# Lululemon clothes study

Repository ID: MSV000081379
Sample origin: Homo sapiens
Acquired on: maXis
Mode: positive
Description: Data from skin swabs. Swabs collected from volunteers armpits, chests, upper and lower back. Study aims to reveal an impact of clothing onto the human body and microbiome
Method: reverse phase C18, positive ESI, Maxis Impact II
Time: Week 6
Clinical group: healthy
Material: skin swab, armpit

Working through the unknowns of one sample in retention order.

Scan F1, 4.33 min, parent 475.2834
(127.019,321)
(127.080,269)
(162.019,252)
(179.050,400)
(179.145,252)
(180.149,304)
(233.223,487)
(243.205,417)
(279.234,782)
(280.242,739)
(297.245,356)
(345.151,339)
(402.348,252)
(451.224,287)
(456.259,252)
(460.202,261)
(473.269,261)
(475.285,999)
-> Tentative composition C23H43N2O6S+. A better scan would help confirm this. (p = 0.77).
Fragment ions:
  475.285 C23H43N2O6S+ (precursor)
  345.151 C15H25N2O5S+
  279.234 C18H31O2+
  243.205 C13H27N2O2+
  233.223 C12H29N2O2+

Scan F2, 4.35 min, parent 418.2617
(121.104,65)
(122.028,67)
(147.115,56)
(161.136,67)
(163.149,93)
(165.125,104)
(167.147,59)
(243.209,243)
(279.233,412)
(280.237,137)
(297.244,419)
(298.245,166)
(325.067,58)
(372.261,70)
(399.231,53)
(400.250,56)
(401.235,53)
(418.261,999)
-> Tentative composition C21H40NO5S+. (p = 0.84).
Fragment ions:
  418.261 C21H40NO5S+ (precursor)
  401.235 C21H37O5S+
  400.250 C21H38NO4S+
  372.261 C20H38NO3S+
  297.244 C18H33O3+
  279.233 C18H31O2+
  243.209 C18H27+
  163.149 C12H19+
  161.136 C9H21S+
  147.115 C11H15+
  122.028 C3H8NO2S+

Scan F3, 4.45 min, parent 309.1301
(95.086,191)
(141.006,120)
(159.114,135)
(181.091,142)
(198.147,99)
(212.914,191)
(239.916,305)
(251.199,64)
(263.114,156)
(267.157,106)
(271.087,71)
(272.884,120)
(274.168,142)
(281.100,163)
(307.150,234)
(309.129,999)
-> Tentative composition C14H22NaO6+. Another ion of the same compound would help confirm this.

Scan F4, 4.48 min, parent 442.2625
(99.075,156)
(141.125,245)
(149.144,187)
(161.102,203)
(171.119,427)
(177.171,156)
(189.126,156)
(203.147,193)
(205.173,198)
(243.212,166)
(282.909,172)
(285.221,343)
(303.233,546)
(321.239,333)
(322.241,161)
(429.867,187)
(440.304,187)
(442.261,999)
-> Ion C23H40NO5S+, likely [M+H]+ of C23H39NO5S; structure open. A better scan would help confirm this. (p = 0.79).
Fragment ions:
  442.261 C23H40NO5S+ (precursor)
  285.221 C20H29O+
  203.147 C11H23OS+
  189.126 C13H17O+

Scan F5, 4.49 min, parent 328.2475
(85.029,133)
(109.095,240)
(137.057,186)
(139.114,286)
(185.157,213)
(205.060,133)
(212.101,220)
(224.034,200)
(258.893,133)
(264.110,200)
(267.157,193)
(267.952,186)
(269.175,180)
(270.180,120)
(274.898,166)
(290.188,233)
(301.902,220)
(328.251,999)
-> Tentative composition C18H34NO4+. A better scan would help confirm this. Much of the strong signal is not assigned to this ion.

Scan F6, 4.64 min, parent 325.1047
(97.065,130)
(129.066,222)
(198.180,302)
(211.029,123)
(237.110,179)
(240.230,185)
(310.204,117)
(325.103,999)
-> Tentative composition C14H22KO6+. Another ion of the same compound would help confirm this.

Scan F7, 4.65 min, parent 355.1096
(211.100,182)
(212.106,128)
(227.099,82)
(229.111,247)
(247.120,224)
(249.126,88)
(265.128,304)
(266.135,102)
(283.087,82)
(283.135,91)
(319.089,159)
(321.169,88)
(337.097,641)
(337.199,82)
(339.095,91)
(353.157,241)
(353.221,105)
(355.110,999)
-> Losses from the precursor: H2O to 337.097, 2 H2O to 319.089.

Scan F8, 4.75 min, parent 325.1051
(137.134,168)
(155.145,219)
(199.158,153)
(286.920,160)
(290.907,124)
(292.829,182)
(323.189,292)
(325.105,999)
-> Tentative composition C14H22KO6+. Another ion of the same compound would help confirm this.

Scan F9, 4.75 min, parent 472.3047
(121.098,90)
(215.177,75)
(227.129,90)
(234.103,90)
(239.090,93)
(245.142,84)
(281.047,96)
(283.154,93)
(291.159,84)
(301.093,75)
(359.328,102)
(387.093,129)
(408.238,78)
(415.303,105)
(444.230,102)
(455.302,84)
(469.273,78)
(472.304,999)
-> Tentative composition C26H43NNaO5+. A better scan would help confirm this.

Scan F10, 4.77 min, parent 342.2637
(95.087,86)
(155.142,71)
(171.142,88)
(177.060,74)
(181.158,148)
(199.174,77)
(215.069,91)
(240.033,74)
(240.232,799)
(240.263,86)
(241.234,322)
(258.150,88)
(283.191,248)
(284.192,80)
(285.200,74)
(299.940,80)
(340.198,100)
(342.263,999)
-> Tentative composition C19H36NO4+. Likely class: Fatty Acyls. (p = 0.58).
Fragment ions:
  342.263 C19H36NO4+ (precursor)
  283.191 C16H27O4+
  240.232 C15H30NO+
  181.158 C12H21O+
  155.142 C10H19O+
  95.087 C7H11+

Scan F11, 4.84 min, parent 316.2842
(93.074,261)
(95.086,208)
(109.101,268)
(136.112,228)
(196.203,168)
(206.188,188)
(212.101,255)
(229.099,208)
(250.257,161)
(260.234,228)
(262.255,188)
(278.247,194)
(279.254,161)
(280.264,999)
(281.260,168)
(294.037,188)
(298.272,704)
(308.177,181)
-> The ion is C18H38NO3+.

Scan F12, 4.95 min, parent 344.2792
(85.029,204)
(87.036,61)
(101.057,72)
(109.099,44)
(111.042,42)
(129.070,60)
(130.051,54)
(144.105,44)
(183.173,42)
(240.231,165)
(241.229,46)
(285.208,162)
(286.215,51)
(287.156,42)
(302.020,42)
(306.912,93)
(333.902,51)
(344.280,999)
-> The ion is C19H38NO4+.

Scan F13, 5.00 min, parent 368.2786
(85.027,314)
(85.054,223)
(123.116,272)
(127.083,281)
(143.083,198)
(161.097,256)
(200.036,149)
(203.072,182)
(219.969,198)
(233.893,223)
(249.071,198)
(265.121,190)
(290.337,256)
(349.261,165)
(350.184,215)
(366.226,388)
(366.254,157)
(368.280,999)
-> Tentative composition C21H38NO4+. A better scan would help confirm this. Much of the strong signal is not assigned to this ion.

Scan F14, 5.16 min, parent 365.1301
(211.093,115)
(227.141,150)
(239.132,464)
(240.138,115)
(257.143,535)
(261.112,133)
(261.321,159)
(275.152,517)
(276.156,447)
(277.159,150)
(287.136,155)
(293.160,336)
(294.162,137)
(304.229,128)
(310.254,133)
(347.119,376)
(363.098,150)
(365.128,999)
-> Losses from the precursor: H2O to 347.119. Ranked ion formulas (unconfirmed): C15H27O6P2+ 0.11.

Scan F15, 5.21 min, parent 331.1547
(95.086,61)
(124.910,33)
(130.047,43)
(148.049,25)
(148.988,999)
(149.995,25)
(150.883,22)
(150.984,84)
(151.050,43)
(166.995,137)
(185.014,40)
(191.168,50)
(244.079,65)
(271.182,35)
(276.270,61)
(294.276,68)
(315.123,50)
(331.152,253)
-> [M+Na]+ of C14H28O5S; a weak lead is 2-dodecanoyloxyethanesulfonic acid, CCCCCCCCCCCC(=O)OCCS(=O)(=O)O or something close to it. (p = 0.66).
Fragment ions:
  331.152 C14H28NaO5S+ (precursor)
  315.123 C13H24NaO5S+
  148.988 C2H6NaO4S+
  95.086 C7H11+
Candidates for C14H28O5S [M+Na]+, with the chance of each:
  2-dodecanoyloxyethanesulfonic acid, CCCCCCCCCCCC(=O)OCCS(=O)(=O)O: 66%
  other: 34%

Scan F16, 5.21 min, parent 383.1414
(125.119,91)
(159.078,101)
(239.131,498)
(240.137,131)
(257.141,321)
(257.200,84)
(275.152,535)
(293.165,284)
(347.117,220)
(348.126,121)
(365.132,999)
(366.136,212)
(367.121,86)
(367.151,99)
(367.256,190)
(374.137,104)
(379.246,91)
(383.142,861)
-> Losses from the precursor: H2O to 365.132. Ranked ion formulas (unconfirmed): C21H23N2O3S+ 0.42.

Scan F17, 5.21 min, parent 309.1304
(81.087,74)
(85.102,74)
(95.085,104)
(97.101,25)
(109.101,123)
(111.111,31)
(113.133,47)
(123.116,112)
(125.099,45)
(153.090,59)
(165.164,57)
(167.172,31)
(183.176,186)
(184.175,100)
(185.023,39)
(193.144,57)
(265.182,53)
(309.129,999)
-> Tentative composition C14H22NaO6+. Another ion of the same compound would help confirm this.

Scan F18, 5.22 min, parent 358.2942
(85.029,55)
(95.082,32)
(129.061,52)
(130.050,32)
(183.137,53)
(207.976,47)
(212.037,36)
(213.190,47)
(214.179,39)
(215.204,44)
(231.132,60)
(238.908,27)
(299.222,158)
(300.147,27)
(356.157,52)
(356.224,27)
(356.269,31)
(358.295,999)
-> Tentative composition C20H40NO4+. A better scan would help confirm this.

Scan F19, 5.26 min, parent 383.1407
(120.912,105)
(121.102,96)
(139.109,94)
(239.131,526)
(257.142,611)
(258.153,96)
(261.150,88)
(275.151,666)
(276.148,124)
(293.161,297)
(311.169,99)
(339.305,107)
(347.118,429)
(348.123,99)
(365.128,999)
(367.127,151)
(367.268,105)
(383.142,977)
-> Losses from the precursor: H2O to 365.128, 2 H2O to 347.118. Small ions: 121.102 C9H13+.

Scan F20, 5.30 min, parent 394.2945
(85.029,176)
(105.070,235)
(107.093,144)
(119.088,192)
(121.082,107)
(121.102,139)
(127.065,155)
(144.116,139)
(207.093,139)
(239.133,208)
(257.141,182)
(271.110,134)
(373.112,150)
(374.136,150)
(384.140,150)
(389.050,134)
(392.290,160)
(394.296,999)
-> Tentative composition C21H41NNaO4+. Another ion of the same compound would help confirm this.

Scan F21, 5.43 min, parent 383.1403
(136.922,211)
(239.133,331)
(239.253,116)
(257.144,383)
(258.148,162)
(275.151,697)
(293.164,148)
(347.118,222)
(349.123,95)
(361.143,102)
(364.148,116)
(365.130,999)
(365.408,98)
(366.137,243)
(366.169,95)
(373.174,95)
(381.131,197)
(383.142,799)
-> Losses from the precursor: H2O to 365.130, 2 H2O to 347.118. Ranked ion formulas (unconfirmed): C21H23N2O3S+ 0.23.

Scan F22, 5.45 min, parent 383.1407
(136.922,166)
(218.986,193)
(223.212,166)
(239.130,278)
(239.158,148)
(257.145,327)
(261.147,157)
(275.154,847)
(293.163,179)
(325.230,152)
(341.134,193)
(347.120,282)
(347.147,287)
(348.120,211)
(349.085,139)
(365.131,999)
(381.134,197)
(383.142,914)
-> Losses from the precursor: H2O to 365.131, 2 H2O to 347.120, C2H2O to 341.134.

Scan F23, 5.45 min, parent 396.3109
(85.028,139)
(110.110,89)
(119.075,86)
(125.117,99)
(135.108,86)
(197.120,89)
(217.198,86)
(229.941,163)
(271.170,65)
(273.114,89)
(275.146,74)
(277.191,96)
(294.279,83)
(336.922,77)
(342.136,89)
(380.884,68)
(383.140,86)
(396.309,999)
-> Tentative composition C23H42NO4+. A better scan would help confirm this.

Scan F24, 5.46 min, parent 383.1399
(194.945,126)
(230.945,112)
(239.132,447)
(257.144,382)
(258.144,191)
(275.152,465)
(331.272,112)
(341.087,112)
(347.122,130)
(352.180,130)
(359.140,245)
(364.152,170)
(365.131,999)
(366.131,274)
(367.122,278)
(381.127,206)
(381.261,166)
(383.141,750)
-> Losses from the precursor: H2O to 365.131, 2 H2O to 347.122. Ranked ion formulas (unconfirmed): C15H29O7P2+ 0.66. If right, neutral C15H28O7P2, [M+H]+.

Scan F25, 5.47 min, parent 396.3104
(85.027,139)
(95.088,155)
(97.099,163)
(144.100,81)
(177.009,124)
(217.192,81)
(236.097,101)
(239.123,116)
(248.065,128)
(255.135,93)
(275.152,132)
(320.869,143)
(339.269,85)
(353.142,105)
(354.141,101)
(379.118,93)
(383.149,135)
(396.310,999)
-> Tentative composition C23H42NO4+. A better scan would help confirm this. Much of the strong signal is not assigned to this ion.
